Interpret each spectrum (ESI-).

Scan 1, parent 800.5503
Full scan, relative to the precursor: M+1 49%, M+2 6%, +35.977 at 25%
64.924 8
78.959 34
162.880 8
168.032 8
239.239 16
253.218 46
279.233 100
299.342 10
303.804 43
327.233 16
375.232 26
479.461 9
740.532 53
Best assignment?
C43H79NO10P-; most likely C42H78NO8P as [M+HCOO]-. No structure assigned. Class: Glycerophospholipids. (p = 0.89). Retention 740 s. Collision energy 40.
Peak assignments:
  78.959: O3P-
  239.239: C16H31O-
  253.218: C16H29O2-
  279.233: C18H31O2-
  327.233: C22H31O2-
  375.232: C19H36O5P-
  479.461: C35H59-

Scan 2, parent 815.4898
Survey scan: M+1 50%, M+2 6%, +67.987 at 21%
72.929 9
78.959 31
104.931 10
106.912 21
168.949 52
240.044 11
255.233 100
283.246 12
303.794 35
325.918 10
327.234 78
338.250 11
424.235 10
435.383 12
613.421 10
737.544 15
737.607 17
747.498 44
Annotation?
Tentatively CCC=CCC=CCC=CCC=CCC=CCCCCCC(=O)OC(COC(=O)CCCCCCCC=CCCCCCC)COP(=O)(O)OCC or a related isomer (C43H73O8P, [M-H+HCOONa]-). Class: Glycerophospholipids. This ion alone may not settle the call. (p = 0.52). Retention 766 s. Collision energy 40.
Peak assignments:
  78.959: O3P-
  240.044: C14H8O4-•
  255.233: C16H31O2-
  327.234: C22H31O2-

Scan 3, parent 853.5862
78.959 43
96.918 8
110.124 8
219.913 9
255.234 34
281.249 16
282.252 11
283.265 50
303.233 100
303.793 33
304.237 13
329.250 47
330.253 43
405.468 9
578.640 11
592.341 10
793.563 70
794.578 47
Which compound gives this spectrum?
Lipid PC 38:5 (C46H82NO8P, [M+HCOO]-); chains and positions are not fixed. The selected precursor is its M+1 isotope peak. (p = 0.93). Retention 710 s. Collision energy 40.

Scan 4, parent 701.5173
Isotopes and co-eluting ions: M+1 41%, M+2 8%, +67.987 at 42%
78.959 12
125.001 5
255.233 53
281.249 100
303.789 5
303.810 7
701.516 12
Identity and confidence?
Formula: undetermined. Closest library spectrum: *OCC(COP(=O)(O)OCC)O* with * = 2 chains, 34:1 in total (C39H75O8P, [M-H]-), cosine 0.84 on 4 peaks; too weak to name it. Retention 761 s. Collision energy 40.

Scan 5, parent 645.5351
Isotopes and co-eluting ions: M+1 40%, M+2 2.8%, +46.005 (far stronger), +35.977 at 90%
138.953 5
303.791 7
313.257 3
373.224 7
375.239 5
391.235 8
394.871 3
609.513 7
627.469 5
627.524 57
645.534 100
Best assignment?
Reads as inorganic or metal-containing ion. (p = 0.80). Retention 769 s. Collision energy 40.

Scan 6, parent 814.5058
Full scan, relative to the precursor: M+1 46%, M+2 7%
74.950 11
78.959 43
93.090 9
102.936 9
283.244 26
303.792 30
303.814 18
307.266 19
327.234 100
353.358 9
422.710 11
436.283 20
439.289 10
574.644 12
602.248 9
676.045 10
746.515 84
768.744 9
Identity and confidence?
Tentative composition C46H73NO9P-. This scan alone may not settle the call. (p = 0.74). Retention 720 s. Collision energy 40.
Peak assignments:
  78.959: O3P-
  283.244: C21H31-
  307.266: C20H35O2-
  327.234: C22H31O2-
  436.283: C21H43NO6P-

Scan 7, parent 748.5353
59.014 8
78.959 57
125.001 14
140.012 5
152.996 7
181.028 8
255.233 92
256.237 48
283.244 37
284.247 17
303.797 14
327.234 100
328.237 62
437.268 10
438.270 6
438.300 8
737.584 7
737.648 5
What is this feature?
Likely the lipid PE O-38:6 (C43H76NO7P, [M-H]-). (p = 0.76) The spectrum may be mixed. Retention 762 s. Collision energy 40.
Peak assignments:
  59.014: C2H3O2-
  78.959: O3P-
  125.001: C2H6O4P-
  140.012: C2H7NO4P-
  152.996: C3H6O5P-
  181.028: C5H10O5P-
  255.233: C16H31O2-
  283.244: C21H31-
  327.234: C22H31O2-
  437.268: C21H42O7P-

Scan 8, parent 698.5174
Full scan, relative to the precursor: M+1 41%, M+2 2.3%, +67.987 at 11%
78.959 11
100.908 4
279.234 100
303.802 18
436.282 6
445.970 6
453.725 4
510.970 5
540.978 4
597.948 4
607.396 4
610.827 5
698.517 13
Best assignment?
Tentative formulas, best first: C39H73NO7P-, score 0.67. If right, neutral C39H74NO7P, [M-H]-. Assuming C39H73NO7P-: peaks explained: 436.282 C21H43NO6P-, 279.234 C18H31O2-, 78.959 O3P-. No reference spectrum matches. Retention 769 s. Collision energy 40.

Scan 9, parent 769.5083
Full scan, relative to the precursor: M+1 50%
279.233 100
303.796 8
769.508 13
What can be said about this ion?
Tentative composition C42H74O10P-. Retention 748 s. Collision energy 40.
Peak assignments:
  279.233: C18H31O2-
  769.508: C42H74O10P- precursor

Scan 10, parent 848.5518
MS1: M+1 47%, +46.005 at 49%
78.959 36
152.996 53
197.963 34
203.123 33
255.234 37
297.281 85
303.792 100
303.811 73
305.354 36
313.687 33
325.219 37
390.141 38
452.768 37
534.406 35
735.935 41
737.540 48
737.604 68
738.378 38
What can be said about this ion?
Tentative composition C47H79NO10P-. Much of the strong signal is not assigned to this ion. Retention 742 s. Collision energy 40.

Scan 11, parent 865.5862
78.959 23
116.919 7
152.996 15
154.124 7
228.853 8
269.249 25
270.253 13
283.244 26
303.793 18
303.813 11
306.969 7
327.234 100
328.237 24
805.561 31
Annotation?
Tentative composition C48H83NO10P-. The spectrum may be mixed. Retention 735 s. Collision energy 40.

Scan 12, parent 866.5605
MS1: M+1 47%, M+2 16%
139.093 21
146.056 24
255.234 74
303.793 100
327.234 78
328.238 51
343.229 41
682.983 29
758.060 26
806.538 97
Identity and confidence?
Tentative composition C47H81NO11P-. (p = 0.72). Retention 721 s. Collision energy 40.
Peak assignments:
  255.234: C16H31O2-
  327.234: C22H31O2-
  343.229: C22H31O3-
  806.538: C45H77NO9P- loss of C2H4O2

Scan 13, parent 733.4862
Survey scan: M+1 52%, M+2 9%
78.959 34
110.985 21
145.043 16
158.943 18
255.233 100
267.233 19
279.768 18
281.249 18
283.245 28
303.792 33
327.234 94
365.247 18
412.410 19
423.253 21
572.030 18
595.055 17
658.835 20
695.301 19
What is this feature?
C42H70O8P-; most likely C42H71O8P as [M-H]-. No structure assigned. Class: Glycerophospholipids. (p = 0.81). Retention 737 s. Collision energy 40.
Structure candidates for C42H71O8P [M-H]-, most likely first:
  0.30 CCC=CCC=CCC=CCC=CCC=CCC=CCCC(=O)OC(COC(=O)CCCCCCCCCCCCCC)COP(=O)(O)OCC
  0.12 CCC=CCC=CCC=CCC=CCC=CCC=CCCC(=O)OC(COC(=O)CCCCCCCCCCCCCCC)COP(=O)(O)OC
  0.03 CCC=CCC=CCC=CCC=CCC=CCCCC(=O)OC(COC(=O)CCCCCCCC=CCCCCCCCC)COP(=O)(O)OC
  0.55 not listed
Peak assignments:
  78.959: O3P-
  110.985: CH4O4P-
  255.233: C16H31O2-
  267.233: C17H31O2-
  281.249: C18H33O2-
  283.245: C21H31-
  327.234: C22H31O2-
  412.410: C30H52-•

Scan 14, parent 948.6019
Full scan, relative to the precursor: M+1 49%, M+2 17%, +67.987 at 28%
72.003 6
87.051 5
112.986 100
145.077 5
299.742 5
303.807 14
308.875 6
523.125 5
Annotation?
Tentative composition C50H88NNaO12P-. This ion alone may not settle the call. (p = 0.89). Retention 769 s. Collision energy 40.
Peak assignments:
  112.986: C2H2NaO4-

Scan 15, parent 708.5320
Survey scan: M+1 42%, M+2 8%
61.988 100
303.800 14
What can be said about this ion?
Tentative formulas, best first: C37H74NO11-, score 0.74. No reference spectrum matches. Retention 771 s. Collision energy 40.

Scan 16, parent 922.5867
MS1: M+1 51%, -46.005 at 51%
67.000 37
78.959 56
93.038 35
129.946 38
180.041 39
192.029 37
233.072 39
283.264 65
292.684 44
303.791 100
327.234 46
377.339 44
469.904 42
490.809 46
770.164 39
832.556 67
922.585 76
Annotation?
Tentative composition C50H85NO12P-. Much of the strong signal is not assigned to this ion. Retention 752 s. Collision energy 40.

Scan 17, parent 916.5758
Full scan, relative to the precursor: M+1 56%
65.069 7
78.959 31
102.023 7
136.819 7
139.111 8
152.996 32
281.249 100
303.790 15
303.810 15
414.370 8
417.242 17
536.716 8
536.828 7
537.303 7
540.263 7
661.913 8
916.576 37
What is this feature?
Tentative composition C51H83NO11P-. This ion alone may not settle the call. (p = 0.70). Retention 708 s. Collision energy 40.
Peak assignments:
  78.959: O3P-
  152.996: C3H6O5P-
  281.249: C18H33O2-
  417.242: C21H38O6P-
  540.263: C30H38NO8-
  916.576: C51H83NO11P- precursor

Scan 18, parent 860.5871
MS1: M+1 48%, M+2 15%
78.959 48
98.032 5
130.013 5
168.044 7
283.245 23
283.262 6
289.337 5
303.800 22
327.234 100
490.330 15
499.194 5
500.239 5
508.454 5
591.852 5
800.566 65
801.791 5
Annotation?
Tentatively the lipid PC O-40:8 (C48H82NO7P, [M+HCOO]-). (p = 0.52). Retention 757 s. Collision energy 40.
Peak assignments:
  78.959: O3P-
  168.044: C4H11NO4P-
  283.245: C21H31-
  327.234: C22H31O2-
  490.330: C25H49NO6P-
  508.454: C35H58NO-

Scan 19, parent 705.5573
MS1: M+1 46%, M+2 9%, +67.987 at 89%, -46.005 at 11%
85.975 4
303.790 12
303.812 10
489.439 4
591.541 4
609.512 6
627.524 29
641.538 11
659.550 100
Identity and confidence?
Mass differences fit CH2O2 to 659.550, CH2O2 + H2O to 641.538. Tentative formulas, best first: C40H73N4O6-, score 0.25; C38H78N2O7P-, score 0.09. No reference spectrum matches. Retention 740 s. Collision energy 40.

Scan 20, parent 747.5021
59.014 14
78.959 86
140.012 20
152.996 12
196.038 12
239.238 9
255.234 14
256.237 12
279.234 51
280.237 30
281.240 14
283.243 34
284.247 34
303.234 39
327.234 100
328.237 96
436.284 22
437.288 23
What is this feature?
C43H72O8P-; most likely C43H73O8P as [M-H]-. No structure assigned. Class: Glycerophospholipids. (p = 0.81) The spectrum may be mixed. Retention 710 s. Collision energy 40.
Structure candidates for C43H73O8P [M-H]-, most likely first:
  0.23 CCC=CCC=CCC=CCC=CCCCCCCC(=O)OC(COC(=O)CCCCCCCC=CCC=CCCCCC)COP(=O)(O)OCC
  0.05 CCC=CCC=CCC=CCC=CCC=CCC=CCCC(=O)OC(COC(=O)CCCCCCCCCCCCCCCC)COP(=O)(O)OC
  0.72 not listed
Peak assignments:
  59.014: C2H3O2-
  78.959: O3P-
  140.012: C6H4O4-•
  152.996: C3H6O5P-
  196.038: C9H8O5-•
  239.238: C16H31O-
  255.234: C16H31O2-
  279.234: C18H31O2-
  283.243: C21H31-
  303.234: C20H31O2-
  327.234: C22H31O2-

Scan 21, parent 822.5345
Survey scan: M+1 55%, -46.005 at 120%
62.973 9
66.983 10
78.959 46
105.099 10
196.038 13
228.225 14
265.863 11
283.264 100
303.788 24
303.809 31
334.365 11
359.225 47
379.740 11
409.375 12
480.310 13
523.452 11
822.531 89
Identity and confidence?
Tentative composition C45H77NO10P-. Class: Glycerophospholipids. (p = 0.81). Retention 740 s. Collision energy 40.
Peak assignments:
  78.959: O3P-
  196.038: C5H11NO5P-
  283.264: C18H35O2-
  359.225: C22H31O4-
  822.531: C45H77NO10P- precursor

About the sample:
Organism: Homo sapiens
MS platform: Thermo Q Exactive HF-X Orbitrap
Material: monocytes (cultured cells)
Treatment: untreated control
Method: reversed phase C18, negative mode
Sample metadata: chromatography: Reversed phase; ACQUITY UPLC BEH C18 (100 x 2.1mm,1.7um); sample source: Cultured cells
Dataset: Lactate activates trained immunity by fueling the tricarboxylic acid cycle and regulating histone lactylation
Accession: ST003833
